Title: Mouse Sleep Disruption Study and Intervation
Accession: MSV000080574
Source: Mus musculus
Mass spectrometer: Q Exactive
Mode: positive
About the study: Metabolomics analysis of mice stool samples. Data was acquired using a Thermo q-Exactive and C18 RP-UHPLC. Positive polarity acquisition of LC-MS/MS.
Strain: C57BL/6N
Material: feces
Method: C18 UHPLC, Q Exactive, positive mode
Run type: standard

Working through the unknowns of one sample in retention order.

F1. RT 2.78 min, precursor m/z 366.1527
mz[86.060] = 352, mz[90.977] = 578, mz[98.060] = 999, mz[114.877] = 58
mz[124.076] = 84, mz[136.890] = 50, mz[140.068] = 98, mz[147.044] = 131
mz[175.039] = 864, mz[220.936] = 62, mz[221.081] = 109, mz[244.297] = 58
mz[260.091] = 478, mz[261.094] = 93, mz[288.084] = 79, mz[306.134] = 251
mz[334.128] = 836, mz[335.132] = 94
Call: C18H24NO7+; most likely C18H23NO7 as [M+H]+. No structure assigned. A better scan would help confirm this.
Peaks: 86.060 C4H8NO+; 98.060 C5H8NO+; 124.076 C7H10NO+; 147.044 C9H7O2+; 175.039 C10H7O3+; 221.081 C12H13O4+; 260.091 C14H14NO4+; 306.134 C16H20NO5+; 334.128 C17H20NO6+

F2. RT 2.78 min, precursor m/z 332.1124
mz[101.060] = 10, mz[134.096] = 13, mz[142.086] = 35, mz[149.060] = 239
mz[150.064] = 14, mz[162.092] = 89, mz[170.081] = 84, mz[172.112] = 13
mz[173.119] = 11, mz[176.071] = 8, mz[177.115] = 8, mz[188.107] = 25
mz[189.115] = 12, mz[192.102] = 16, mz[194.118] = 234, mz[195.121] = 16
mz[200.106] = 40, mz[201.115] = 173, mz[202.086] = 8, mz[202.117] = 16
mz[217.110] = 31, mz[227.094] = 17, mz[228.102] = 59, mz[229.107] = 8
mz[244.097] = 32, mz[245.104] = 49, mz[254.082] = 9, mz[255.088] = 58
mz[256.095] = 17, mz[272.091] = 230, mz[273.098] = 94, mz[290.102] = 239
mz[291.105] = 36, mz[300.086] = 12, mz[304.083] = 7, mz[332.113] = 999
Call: C17H18NO6+; most likely C17H17NO6 as [M+H]+. No structure assigned. A better scan would help confirm this.
Peaks: 101.060 C5H9O2+; 134.096 C9H12N+; 142.086 C7H12NO2+; 149.060 C9H9O2+; 162.092 C10H12NO+; 170.081 C8H12NO3+; 172.112 C12H14N+; 188.107 C12H14NO+; 192.102 C11H14NO2+; 200.106 C13H14NO+; 201.115 C13H15NO+•; 217.110 C13H15NO2+•; 228.102 C14H14NO2+; 244.097 C14H14NO3+; 255.088 C15H13NO3+•; 272.091 C15H14NO4+; 273.098 C15H15NO4+•; 290.102 C15H16NO5+; 300.086 C16H14NO5+; 332.113 C17H18NO6+ (precursor)

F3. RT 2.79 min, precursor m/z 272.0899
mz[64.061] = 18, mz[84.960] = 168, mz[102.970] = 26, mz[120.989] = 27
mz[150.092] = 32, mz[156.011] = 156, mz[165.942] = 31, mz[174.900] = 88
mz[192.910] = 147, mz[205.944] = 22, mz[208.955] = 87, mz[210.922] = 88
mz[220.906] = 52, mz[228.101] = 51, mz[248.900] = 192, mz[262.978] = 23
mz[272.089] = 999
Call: Neutral losses: CO2 to 228.101.

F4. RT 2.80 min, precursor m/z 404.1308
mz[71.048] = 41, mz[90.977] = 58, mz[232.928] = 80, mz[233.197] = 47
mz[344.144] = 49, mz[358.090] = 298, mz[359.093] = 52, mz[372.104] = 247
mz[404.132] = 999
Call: Neutral losses: CH4O to 372.104, C2H6O to 358.090.

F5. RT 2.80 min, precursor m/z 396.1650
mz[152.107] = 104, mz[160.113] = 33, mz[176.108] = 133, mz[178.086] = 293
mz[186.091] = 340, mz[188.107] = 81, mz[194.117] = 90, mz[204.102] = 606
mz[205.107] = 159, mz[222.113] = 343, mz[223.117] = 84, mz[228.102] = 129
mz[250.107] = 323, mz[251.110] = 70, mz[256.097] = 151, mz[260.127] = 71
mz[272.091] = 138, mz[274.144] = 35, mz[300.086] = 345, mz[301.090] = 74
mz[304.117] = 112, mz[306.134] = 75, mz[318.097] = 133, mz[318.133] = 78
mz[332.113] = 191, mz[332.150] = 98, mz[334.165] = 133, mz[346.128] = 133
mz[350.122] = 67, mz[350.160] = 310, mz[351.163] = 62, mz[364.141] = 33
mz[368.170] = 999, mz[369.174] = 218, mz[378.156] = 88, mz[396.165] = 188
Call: C19H26NO8+; most likely C19H25NO8 as [M+H]+. No structure assigned.
Peaks: 152.107 C9H14NO+; 176.108 C11H14NO+; 178.086 C10H12NO2+; 186.091 C12H12NO+; 188.107 C12H14NO+; 194.117 C11H16NO2+; 204.102 C12H14NO2+; 222.113 C12H16NO3+; 228.102 C14H14NO2+; 250.107 C13H16NO4+; 260.127 C15H18NO3+; 300.086 C16H14NO5+; 304.117 C16H18NO5+; 306.134 C16H20NO5+; 318.097 C16H16NO6+; 318.133 C17H20NO5+; 332.113 C17H18NO6+; 332.150 C18H22NO5+; 334.165 C18H24NO5+; 346.128 C18H20NO6+; 350.122 C17H20NO7+; 350.160 C18H24NO6+; 368.170 C18H26NO7+; 378.156 C19H24NO7+; 396.165 C19H26NO8+ (precursor)

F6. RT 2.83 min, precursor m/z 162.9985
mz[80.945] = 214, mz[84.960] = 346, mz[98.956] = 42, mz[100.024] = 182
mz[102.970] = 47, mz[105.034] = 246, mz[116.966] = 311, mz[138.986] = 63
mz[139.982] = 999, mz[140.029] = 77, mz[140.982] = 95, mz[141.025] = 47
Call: Reads as inorganic or metal-containing ion.

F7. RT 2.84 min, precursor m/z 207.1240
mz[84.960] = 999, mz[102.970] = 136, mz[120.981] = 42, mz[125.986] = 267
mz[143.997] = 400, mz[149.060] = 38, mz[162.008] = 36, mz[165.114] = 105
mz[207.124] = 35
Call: Ion formula C10H15N4O+; adduct and structure open. This ion alone may not settle the call. Some main peaks are unassigned, so the spectrum may be mixed.

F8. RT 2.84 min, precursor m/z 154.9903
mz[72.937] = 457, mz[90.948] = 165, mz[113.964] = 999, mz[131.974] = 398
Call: Reads as inorganic or metal-containing ion.

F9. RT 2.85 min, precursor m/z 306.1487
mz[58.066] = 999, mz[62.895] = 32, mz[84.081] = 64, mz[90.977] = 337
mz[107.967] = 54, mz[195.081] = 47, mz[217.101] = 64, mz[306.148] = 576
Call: Ion formula probably C20H20NO2+.
Peaks: 58.066 C3H8N+; 84.081 C5H10N+; 195.081 C14H11O+; 217.101 C17H13+; 306.148 C20H20NO2+ (precursor)

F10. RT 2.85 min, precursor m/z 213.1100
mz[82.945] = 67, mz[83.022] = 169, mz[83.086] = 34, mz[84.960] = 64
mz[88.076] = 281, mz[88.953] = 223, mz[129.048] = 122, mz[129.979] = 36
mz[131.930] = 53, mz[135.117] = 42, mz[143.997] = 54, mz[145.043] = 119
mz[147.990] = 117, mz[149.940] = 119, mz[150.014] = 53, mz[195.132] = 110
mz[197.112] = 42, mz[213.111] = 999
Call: Ion formula probably C9H18NaO4+. A better scan would help confirm this.

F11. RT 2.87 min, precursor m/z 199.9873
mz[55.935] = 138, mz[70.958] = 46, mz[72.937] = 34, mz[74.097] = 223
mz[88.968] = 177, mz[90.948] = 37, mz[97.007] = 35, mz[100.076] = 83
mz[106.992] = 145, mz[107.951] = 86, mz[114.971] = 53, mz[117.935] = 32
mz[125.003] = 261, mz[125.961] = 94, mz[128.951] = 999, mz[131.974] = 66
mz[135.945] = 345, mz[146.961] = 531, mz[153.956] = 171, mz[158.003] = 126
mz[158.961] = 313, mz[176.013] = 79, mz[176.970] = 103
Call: Reads as inorganic or metal-containing ion.

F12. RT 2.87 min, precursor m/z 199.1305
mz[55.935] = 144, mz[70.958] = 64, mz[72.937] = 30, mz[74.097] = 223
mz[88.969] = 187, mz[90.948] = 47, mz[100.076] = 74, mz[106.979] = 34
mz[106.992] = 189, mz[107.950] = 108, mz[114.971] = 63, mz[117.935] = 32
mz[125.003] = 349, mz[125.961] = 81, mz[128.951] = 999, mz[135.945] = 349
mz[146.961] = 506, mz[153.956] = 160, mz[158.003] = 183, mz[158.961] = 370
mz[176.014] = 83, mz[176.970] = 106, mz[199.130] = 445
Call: Ion formula probably C9H20NaO3+. This ion alone may not settle the call. Some main peaks are unassigned, so the spectrum may be mixed.

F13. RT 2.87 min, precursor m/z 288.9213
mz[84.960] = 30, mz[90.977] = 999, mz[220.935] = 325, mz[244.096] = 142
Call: Reads as inorganic or metal-containing ion.

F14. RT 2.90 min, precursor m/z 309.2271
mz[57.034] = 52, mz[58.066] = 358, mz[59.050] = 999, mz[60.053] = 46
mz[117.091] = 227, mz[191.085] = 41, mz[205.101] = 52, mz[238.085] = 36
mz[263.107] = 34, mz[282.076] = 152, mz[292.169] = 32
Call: C15H33O6+; most likely C15H32O6 as [M+H]+. No structure assigned. Likely class: Organooxygen compounds. A better scan would help confirm this.
Peaks: 57.034 C3H5O+; 59.050 C3H7O+; 117.091 C6H13O2+
Possible structures for C15H32O6 [M+H]+ (probability): PPG (5), CC(O)COC(C)COC(C)COC(C)COC(C)CO: 0.24; other: 0.76

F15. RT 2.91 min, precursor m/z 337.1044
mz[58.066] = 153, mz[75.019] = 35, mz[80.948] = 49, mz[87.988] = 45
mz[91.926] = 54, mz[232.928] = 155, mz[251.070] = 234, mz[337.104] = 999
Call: Ion formula C18H18NaO5+; adduct and structure open. This ion alone may not settle the call.
